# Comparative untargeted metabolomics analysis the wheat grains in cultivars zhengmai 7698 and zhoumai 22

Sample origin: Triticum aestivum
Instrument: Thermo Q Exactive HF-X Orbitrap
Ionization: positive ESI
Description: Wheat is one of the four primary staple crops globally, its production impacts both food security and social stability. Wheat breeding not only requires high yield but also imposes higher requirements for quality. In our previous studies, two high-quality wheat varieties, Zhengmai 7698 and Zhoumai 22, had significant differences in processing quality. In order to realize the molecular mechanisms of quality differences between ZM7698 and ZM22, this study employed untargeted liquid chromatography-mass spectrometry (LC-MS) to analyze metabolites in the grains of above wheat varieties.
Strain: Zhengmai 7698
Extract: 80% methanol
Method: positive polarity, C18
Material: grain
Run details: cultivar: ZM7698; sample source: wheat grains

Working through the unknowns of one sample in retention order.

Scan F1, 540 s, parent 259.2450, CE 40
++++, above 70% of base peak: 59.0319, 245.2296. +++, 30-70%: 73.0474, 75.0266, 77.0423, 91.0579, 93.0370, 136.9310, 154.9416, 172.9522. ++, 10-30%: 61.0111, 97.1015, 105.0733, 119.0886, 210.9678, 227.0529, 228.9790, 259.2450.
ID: Not annotated. The spectrum may be mixed.

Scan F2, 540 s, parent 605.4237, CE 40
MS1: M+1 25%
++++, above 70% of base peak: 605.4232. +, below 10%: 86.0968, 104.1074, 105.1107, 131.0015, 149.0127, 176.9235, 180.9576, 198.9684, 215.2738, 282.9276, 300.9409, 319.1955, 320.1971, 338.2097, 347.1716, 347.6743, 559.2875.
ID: By mass alone: 104.1074 C5H14NO+, 86.0968 C5H12N+.

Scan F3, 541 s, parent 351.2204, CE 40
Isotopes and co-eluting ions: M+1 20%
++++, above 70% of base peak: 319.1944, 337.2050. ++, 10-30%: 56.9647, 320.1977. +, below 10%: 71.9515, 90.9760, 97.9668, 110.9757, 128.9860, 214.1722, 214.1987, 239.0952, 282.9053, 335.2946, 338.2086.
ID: Precursor loses CH4O to 319.1944. Candidate ion formulas, none certain: C17H35O5S+ (score 0.61, explains 56%). If right, neutral C17H34O5S, [M+H]+. Under C17H35O5S+: main product ions: 337.2050 C16H33O5S+, 319.1944 C16H31O4S+, 110.9757 CH3O4S+.

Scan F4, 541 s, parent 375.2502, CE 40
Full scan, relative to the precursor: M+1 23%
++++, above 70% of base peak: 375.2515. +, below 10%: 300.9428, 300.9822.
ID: Ion formula C21H36NaO4+; adduct and structure open. Another ion of the same compound would help confirm this.

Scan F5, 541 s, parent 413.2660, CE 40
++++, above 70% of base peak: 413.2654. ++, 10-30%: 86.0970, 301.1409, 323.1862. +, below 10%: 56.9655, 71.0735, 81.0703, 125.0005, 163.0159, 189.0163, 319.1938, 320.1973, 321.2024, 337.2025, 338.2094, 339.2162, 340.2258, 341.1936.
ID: By mass alone: 86.0970 C5H12N+, 81.0703 C6H9+.

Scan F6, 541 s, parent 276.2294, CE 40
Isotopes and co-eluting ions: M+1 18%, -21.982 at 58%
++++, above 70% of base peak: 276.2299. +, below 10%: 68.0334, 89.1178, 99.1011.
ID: Ion formula C16H31NNaO+; adduct and structure open. Another ion of the same compound would help confirm this.

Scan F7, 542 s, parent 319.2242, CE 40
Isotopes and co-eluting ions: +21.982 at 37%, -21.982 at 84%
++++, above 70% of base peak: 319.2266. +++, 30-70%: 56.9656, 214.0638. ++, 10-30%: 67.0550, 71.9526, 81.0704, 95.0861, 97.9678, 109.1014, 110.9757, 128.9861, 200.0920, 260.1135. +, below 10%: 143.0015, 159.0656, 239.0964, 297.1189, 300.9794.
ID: By mass alone: 109.1014 C8H13+, 95.0861 C7H11+, 81.0704 C6H9+, 67.0550 C5H7+.

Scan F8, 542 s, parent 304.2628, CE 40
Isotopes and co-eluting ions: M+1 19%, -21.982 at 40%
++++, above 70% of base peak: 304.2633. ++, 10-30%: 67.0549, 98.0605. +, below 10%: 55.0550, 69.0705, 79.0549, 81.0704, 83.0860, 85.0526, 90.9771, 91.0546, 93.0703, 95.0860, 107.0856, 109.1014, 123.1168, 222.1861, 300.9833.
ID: Best ion formula, uncertain: C20H34NO+.
Chance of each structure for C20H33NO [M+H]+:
  CCC=CCC=CCC=CCCCCCCCC1=NCCO1 (in silico): 12%
  not listed: 88%
Annotated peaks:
  m/z 55.0550 C4H7+
  m/z 67.0549 C5H7+
  m/z 69.0705 C5H9+
  m/z 79.0549 C6H7+
  m/z 81.0704 C6H9+
  m/z 83.0860 C6H11+
  m/z 91.0546 C7H7+
  m/z 93.0703 C7H9+
  m/z 95.0860 C7H11+
  m/z 98.0605 C5H8NO+
  m/z 107.0856 C8H11+ (loss of C12H23NO)
  m/z 109.1014 C8H13+ (loss of C12H21NO)
  m/z 123.1168 C9H15+ (loss of C11H19NO)
  m/z 222.1861 C14H24NO+ (loss of C6H10)
  m/z 304.2633 C20H34NO+ precursor

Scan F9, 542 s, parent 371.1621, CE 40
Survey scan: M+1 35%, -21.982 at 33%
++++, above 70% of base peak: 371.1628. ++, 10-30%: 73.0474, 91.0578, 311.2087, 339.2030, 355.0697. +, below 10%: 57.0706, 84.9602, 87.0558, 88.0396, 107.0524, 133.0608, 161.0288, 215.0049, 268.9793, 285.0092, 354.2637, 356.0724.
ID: By mass alone: 88.0396 C3H6NO2+, 87.0558 C3H7N2O+, 57.0706 C4H9+.

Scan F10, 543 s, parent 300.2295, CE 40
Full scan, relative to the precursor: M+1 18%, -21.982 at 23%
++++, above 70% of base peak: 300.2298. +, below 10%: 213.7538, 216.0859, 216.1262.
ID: Ion formula C18H31NNaO+; adduct and structure open. Another ion of the same compound would help confirm this.

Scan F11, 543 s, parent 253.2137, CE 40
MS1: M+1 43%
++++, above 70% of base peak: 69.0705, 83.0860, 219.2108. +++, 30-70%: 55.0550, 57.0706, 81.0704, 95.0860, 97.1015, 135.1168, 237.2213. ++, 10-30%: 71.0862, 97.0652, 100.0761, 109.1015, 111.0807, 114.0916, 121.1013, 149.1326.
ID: By mass alone: 71.0862 C5H11+, 57.0706 C4H9+.

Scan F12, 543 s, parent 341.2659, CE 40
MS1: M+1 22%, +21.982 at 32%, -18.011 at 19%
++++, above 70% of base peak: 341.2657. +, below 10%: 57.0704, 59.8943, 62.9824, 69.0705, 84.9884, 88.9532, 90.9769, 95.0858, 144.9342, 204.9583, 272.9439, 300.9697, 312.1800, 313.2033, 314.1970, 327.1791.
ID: By mass alone: 95.0858 C7H11+, 69.0705 C5H9+, 57.0704 C4H9+.

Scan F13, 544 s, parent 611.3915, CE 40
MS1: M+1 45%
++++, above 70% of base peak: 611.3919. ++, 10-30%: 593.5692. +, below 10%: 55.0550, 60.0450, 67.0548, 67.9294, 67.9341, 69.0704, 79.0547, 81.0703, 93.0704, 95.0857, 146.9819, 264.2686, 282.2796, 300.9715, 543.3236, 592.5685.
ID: By mass alone: 95.0857 C7H11+, 93.0704 C7H9+, 81.0703 C6H9+, 79.0547 C6H7+, 69.0704 C5H9+, 67.0548 C5H7+, 60.0450 C2H6NO+, 55.0550 C4H7+.

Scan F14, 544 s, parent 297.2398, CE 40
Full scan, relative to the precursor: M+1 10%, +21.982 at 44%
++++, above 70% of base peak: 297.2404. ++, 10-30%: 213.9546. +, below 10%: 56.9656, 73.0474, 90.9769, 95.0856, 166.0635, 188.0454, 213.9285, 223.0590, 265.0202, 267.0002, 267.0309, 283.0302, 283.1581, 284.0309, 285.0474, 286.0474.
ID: By mass alone: 95.0856 C7H11+.

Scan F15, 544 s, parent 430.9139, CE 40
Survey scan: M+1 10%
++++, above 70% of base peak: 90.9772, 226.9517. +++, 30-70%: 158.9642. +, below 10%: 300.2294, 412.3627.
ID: Likely salt cluster ion: C6H6O12Na7+.

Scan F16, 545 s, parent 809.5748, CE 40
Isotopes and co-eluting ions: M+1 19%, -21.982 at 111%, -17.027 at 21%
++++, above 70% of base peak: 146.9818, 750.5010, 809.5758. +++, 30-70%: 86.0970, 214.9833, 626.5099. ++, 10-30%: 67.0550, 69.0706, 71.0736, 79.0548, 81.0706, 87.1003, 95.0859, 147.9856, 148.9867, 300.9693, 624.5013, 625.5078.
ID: Best ion formula, uncertain: C43H83N2NaO8P+. Another ion of the same compound would help confirm this.
Annotated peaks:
  m/z 67.0550 C5H7+
  m/z 69.0706 C5H9+
  m/z 79.0548 C6H7+
  m/z 81.0706 C6H9+
  m/z 86.0970 C5H12N+
  m/z 95.0859 C7H11+
  m/z 146.9818 C2H5NaO4P+
  m/z 624.5013 C40H66NO4+ (loss of C3H17NNaO4P)
  m/z 809.5758 C43H83N2NaO8P+ precursor

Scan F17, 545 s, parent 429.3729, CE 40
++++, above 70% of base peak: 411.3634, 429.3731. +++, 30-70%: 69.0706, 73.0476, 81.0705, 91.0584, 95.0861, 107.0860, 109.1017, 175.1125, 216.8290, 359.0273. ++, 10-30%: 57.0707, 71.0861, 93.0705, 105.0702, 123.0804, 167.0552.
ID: C29H49O2+; most likely C29H48O2 as [M+H]+. No structure assigned. The spectrum may be mixed.
Chance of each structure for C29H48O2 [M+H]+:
  CCC(CCC(C)C1CCC2C3C(=O)C=C4CC(O)CCC4(C)C3CCC12C)C(C)C: 18%
  CCC(CCC(C)C1CCC2C3C(C=O)=C4CC(O)CCC4(C)C3CCC12C)C(C)C: 6%
  1alpha-Hydroxyvitamin D5, C=C1C(=CC=C2CCCC3(C)C2CCC3C(C)CCC(CC)C(C)C)CC(O)CC1O: 3%
  Stigmastane-3,6-dione, CCC(CCC(C)C1CCC2C3CC(=O)C4CC(=O)CCC4(C)C3CCC12C)C(C)C: 3%
  not listed: 70%
Annotated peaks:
  m/z 57.0707 C4H9+
  m/z 69.0706 C5H9+
  m/z 71.0861 C5H11+
  m/z 81.0705 C6H9+
  m/z 93.0705 C7H9+
  m/z 95.0861 C7H11+
  m/z 105.0702 C8H9+
  m/z 107.0860 C8H11+
  m/z 109.1017 C8H13+
  m/z 123.0804 C8H11O+
  m/z 175.1125 C12H15O+
  m/z 411.3634 C29H47O+ (loss of H2O)
  m/z 429.3731 C29H49O2+ precursor

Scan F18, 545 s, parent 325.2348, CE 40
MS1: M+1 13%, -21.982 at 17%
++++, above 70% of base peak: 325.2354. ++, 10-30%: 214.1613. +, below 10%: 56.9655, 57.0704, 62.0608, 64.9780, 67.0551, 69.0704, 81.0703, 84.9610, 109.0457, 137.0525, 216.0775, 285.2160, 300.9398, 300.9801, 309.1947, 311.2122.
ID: Ion formula C17H34NaO4+; adduct and structure open. Another ion of the same compound would help confirm this.

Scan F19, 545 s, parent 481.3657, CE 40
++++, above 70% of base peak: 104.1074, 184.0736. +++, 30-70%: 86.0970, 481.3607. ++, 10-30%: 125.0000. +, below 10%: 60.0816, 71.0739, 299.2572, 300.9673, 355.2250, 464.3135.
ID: By mass alone: 104.1074 C5H14NO+, 86.0970 C5H12N+, 60.0816 C3H10N+. The spectrum may be mixed.

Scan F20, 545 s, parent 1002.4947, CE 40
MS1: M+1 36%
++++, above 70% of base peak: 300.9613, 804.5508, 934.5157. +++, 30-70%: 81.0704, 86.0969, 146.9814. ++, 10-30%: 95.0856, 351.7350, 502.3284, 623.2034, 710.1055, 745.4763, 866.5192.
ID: By mass alone: 95.0856 C7H11+, 86.0969 C5H12N+, 81.0704 C6H9+.

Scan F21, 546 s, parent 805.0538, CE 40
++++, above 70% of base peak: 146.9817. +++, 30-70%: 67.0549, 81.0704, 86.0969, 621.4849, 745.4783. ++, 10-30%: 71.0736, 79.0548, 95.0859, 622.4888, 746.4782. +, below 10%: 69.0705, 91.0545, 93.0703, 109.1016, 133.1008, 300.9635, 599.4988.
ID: By mass alone: 109.1016 C8H13+, 95.0859 C7H11+, 93.0703 C7H9+, 91.0545 C7H7+, 86.0969 C5H12N+, 81.0704 C6H9+, 79.0548 C6H7+, 69.0705 C5H9+, 67.0549 C5H7+. The spectrum may be mixed.

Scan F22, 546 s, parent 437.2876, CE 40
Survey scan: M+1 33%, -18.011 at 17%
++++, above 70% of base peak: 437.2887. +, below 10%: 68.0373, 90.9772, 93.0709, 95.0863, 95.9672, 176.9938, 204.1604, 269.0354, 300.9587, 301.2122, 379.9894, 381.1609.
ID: By mass alone: 95.0863 C7H11+, 93.0709 C7H9+.

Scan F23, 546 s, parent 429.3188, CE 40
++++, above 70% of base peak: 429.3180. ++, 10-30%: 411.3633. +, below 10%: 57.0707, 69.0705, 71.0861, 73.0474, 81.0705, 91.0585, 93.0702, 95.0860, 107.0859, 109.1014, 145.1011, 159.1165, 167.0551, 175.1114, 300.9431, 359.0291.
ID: Likely siloxane background ion. A better scan would help confirm this. The spectrum may be mixed.

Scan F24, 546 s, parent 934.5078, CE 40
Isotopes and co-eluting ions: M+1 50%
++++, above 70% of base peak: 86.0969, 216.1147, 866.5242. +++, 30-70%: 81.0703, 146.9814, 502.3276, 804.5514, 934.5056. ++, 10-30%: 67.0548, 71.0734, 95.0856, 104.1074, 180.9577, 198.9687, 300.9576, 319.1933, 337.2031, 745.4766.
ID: By mass alone: 104.1074 C5H14NO+, 95.0856 C7H11+, 86.0969 C5H12N+, 81.0703 C6H9+, 67.0548 C5H7+.

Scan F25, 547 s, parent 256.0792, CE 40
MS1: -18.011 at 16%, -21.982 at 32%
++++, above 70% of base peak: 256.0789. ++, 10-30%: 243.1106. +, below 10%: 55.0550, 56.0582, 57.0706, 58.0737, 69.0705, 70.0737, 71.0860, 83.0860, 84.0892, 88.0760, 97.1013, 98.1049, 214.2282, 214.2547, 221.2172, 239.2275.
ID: By mass alone: 88.0760 C4H10NO+, 71.0860 C5H11+, 69.0705 C5H9+, 57.0706 C4H9+, 55.0550 C4H7+.
